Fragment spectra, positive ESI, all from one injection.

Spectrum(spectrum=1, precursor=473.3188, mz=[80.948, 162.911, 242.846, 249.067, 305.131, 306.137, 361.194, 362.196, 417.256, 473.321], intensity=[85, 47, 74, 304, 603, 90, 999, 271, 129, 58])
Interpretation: Ion C29H46O3P+, likely [M+H]+ of C29H45O3P; structure open. tR 585 s.

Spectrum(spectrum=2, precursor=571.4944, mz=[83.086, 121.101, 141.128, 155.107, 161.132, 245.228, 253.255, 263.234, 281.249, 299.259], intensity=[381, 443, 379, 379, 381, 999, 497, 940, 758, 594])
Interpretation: By mass alone: 161.132 C12H17+, 155.107 C9H15O2+, 141.128 C9H17O+, 121.101 C9H13+, 83.086 C6H11+. tR 574 s.

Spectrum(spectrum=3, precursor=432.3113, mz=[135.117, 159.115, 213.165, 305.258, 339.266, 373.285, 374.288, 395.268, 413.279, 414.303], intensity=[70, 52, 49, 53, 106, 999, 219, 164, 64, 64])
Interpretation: Ion formula probably C26H42NO4+. Some main peaks are unassigned, so the spectrum may be mixed. tR 356 s.

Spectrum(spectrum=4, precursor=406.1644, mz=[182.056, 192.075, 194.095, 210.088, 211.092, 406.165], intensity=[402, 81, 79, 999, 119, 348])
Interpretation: Ion formula probably C19H25ClN5O3+. tR 226 s.
Peak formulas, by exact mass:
m/z 182.056 C7H8N3O3+
m/z 194.095 C8H17ClNO2+
m/z 210.088 C9H12N3O3+
m/z 406.165 C19H25ClN5O3+ (precursor)

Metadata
Source: Homo sapiens
Acquired on: maXis
Sample metadata: mdd onset: After HIV; material: blood plasma; clinical group: HIV+, Current MDD
Project: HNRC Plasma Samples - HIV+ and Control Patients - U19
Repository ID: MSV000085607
